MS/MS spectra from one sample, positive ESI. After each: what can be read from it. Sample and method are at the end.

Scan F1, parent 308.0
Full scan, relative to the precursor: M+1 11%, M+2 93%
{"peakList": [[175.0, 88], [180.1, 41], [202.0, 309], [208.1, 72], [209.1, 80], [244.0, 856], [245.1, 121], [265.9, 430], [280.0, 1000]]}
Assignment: Reads as inorganic or metal-containing ion. This scan alone may not settle the call. Confidence 0.78. RT 4.9 min. Energy setting: 35.

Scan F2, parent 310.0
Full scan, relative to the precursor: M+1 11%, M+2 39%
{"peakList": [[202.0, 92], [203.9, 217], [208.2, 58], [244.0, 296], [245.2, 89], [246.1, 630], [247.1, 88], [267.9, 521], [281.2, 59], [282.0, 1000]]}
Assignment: Reads as inorganic or metal-containing ion. This scan alone may not settle the call. Confidence 0.78. RT 4.9 min. Energy setting: 35.

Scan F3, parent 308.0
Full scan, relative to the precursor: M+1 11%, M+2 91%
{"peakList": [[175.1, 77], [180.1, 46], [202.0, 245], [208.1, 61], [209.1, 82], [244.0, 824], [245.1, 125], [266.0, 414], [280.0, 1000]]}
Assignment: Reads as inorganic or metal-containing ion. This scan alone may not settle the call. Confidence 0.78. RT 5.0 min. Energy setting: 35.

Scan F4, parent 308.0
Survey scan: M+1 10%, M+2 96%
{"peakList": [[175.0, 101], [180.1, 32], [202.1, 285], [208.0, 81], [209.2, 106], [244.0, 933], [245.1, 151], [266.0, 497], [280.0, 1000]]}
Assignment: Reads as inorganic or metal-containing ion. This scan alone may not settle the call. Confidence 0.78. RT 4.8 min. Energy setting: 35.

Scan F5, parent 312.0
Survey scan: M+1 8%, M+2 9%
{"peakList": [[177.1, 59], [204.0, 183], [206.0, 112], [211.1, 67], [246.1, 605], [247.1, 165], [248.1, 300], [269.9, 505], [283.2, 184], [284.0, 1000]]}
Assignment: Reads as inorganic or metal-containing ion. This scan alone may not settle the call. Confidence 0.78. RT 4.9 min. Energy setting: 35.

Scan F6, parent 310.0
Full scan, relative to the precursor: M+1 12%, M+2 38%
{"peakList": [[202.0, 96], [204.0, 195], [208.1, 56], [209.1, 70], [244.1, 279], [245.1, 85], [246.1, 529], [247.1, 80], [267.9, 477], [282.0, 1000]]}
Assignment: Reads as inorganic or metal-containing ion. This scan alone may not settle the call. Confidence 0.78. RT 4.9 min. Energy setting: 35.

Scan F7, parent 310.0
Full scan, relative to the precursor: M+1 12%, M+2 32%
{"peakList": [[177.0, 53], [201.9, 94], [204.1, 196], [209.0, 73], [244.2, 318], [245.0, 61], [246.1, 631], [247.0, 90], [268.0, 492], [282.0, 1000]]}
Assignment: Reads as inorganic or metal-containing ion. This scan alone may not settle the call. Confidence 0.78. RT 4.9 min. Energy setting: 35.

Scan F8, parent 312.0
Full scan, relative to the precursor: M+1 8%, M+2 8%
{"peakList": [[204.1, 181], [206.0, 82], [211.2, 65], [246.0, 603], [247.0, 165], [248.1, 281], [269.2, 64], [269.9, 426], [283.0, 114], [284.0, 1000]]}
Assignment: Reads as inorganic or metal-containing ion. This scan alone may not settle the call. Confidence 0.78. RT 4.8 min. Energy setting: 35.

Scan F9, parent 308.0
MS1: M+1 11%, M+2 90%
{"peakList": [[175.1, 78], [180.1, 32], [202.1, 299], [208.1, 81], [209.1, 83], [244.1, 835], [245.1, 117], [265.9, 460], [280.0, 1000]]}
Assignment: Reads as inorganic or metal-containing ion. This scan alone may not settle the call. Confidence 0.78. RT 4.9 min. Energy setting: 35.

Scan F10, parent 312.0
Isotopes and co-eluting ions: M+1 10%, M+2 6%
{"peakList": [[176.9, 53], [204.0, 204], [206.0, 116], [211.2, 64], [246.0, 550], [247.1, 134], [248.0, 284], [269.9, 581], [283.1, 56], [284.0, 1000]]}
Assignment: Reads as inorganic or metal-containing ion. This scan alone may not settle the call. Confidence 0.78. RT 4.9 min. Energy setting: 35.

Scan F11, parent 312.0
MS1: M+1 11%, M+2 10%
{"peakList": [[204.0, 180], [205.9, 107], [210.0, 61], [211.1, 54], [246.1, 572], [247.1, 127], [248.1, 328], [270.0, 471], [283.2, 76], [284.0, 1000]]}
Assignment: Reads as inorganic or metal-containing ion. This scan alone may not settle the call. Confidence 0.78. RT 4.9 min. Energy setting: 35.

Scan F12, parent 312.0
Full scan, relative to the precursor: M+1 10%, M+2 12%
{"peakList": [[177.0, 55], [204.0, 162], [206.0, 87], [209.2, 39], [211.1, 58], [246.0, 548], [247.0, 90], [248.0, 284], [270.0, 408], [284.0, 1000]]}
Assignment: Reads as inorganic or metal-containing ion. This scan alone may not settle the call. Confidence 0.78. RT 4.8 min. Energy setting: 35.

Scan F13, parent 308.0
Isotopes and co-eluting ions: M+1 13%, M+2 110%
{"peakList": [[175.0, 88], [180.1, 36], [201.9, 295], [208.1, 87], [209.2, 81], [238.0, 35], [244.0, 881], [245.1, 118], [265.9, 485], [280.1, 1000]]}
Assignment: Reads as inorganic or metal-containing ion. This scan alone may not settle the call. Confidence 0.78. RT 5.0 min. Energy setting: 35.

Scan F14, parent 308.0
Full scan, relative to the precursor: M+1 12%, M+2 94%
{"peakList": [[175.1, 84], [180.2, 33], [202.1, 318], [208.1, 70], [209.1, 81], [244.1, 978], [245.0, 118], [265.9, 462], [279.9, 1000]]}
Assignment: Reads as inorganic or metal-containing ion. This scan alone may not settle the call. Confidence 0.78. RT 4.9 min. Energy setting: 35.

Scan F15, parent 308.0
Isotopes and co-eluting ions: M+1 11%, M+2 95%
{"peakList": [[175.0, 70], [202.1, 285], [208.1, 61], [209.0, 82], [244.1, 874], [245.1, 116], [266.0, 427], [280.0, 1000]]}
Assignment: Reads as inorganic or metal-containing ion. This scan alone may not settle the call. Confidence 0.78. RT 5.0 min. Energy setting: 35.

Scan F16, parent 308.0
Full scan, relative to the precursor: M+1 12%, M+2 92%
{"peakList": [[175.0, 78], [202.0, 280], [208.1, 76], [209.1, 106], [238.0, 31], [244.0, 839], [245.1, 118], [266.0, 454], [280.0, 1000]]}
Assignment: Reads as inorganic or metal-containing ion. This scan alone may not settle the call. Confidence 0.78. RT 4.8 min. Energy setting: 35.

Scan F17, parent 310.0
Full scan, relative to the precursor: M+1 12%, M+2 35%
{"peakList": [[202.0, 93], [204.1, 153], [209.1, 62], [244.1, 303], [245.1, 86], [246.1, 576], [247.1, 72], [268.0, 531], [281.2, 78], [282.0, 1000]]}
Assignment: Reads as inorganic or metal-containing ion. This scan alone may not settle the call. Confidence 0.78. RT 4.7 min. Energy setting: 35.

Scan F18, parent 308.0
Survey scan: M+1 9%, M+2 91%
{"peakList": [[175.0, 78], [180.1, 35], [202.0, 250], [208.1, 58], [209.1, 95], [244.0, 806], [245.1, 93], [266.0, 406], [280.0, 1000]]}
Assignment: Reads as inorganic or metal-containing ion. This scan alone may not settle the call. Confidence 0.78. RT 4.8 min. Energy setting: 35.

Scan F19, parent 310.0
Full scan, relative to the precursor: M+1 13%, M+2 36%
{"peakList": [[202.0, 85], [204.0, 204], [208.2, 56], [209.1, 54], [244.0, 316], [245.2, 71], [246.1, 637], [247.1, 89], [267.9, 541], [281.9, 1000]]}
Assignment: Reads as inorganic or metal-containing ion. Confidence 0.80. RT 5.0 min. Energy setting: 35.

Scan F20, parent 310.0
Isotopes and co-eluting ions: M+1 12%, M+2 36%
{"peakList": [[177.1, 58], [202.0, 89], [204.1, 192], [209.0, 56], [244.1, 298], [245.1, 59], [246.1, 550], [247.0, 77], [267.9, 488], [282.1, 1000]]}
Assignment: Reads as inorganic or metal-containing ion. This scan alone may not settle the call. Confidence 0.78. RT 5.0 min. Energy setting: 35.

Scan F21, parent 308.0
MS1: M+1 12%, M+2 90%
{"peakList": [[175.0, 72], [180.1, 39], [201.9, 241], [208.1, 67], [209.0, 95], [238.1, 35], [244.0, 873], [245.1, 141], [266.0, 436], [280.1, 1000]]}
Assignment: Reads as inorganic or metal-containing ion. This scan alone may not settle the call. Confidence 0.78. RT 4.9 min. Energy setting: 35.

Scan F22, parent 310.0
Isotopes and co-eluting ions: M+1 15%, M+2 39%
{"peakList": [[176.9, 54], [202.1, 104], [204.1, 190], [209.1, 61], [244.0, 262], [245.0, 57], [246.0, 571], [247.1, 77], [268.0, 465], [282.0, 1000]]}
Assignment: Reads as inorganic or metal-containing ion. This scan alone may not settle the call. Confidence 0.78. RT 4.8 min. Energy setting: 35.

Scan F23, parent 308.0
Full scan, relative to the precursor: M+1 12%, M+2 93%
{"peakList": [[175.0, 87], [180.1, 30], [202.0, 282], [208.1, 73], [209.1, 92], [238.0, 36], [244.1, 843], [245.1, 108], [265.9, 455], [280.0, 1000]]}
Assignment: Reads as inorganic or metal-containing ion. This scan alone may not settle the call. Confidence 0.78. RT 5.0 min. Energy setting: 35.

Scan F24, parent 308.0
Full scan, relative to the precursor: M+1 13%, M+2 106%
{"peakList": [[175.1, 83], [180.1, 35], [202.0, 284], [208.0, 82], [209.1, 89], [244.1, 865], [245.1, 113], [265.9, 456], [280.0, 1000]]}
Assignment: Reads as inorganic or metal-containing ion. This scan alone may not settle the call. Confidence 0.78. RT 4.8 min. Energy setting: 35.

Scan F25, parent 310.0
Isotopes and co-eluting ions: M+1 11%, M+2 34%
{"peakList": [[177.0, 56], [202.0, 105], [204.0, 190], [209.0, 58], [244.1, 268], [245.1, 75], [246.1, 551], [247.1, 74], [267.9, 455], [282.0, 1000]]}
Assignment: Reads as inorganic or metal-containing ion. This scan alone may not settle the call. Confidence 0.78. RT 4.8 min. Energy setting: 35.

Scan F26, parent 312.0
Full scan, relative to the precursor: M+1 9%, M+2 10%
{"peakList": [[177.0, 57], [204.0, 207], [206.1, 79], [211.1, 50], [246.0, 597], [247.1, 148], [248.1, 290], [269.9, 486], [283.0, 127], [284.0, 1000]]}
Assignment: Reads as inorganic or metal-containing ion. This scan alone may not settle the call. Confidence 0.78. RT 4.7 min. Energy setting: 35.

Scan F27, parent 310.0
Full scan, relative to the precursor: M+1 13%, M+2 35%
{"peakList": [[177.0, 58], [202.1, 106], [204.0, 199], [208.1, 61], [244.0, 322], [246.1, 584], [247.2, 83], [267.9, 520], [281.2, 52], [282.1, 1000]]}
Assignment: Reads as inorganic or metal-containing ion. This scan alone may not settle the call. Confidence 0.78. RT 4.8 min. Energy setting: 35.

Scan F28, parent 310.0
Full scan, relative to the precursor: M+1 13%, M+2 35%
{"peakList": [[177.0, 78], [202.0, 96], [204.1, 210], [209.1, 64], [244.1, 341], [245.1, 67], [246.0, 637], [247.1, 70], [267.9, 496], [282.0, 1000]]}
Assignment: Reads as inorganic or metal-containing ion. This scan alone may not settle the call. Confidence 0.78. RT 5.0 min. Energy setting: 35.

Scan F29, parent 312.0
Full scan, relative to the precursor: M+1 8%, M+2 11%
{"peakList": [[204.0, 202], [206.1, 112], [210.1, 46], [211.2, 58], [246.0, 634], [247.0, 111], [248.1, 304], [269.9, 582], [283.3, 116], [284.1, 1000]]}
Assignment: Reads as inorganic or metal-containing ion. This scan alone may not settle the call. Confidence 0.78. RT 4.8 min. Energy setting: 35.

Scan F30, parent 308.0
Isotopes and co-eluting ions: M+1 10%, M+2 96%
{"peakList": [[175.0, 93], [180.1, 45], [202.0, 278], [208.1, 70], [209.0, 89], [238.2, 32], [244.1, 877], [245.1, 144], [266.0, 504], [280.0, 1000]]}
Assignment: Reads as inorganic or metal-containing ion. Confidence 0.80. RT 5.1 min. Energy setting: 35.

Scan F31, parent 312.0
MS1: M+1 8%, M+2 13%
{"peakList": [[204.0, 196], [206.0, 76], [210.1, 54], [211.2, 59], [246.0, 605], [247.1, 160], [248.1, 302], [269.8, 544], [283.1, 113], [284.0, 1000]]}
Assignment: Reads as inorganic or metal-containing ion. This scan alone may not settle the call. Confidence 0.78. RT 4.8 min. Energy setting: 35.

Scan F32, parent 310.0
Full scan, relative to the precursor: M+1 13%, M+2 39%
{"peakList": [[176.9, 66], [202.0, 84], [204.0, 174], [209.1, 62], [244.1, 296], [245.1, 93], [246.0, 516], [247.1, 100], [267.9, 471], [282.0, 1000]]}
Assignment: Reads as inorganic or metal-containing ion. This scan alone may not settle the call. Confidence 0.78. RT 4.8 min. Energy setting: 35.

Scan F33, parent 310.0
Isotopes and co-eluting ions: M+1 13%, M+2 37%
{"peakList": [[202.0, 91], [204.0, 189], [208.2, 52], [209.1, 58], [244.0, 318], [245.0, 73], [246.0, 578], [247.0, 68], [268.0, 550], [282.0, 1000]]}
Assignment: Reads as inorganic or metal-containing ion. This scan alone may not settle the call. Confidence 0.78. RT 5.0 min. Energy setting: 35.

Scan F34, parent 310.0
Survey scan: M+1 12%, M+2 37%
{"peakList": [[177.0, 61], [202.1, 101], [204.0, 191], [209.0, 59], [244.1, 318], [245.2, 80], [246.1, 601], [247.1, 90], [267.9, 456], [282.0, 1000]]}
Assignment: Reads as inorganic or metal-containing ion. This scan alone may not settle the call. Confidence 0.78. RT 4.9 min. Energy setting: 35.

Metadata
Mass spectrometer: LTQ-FT (Thermo Fisher Scientific)
This injection: a blank or control run
Data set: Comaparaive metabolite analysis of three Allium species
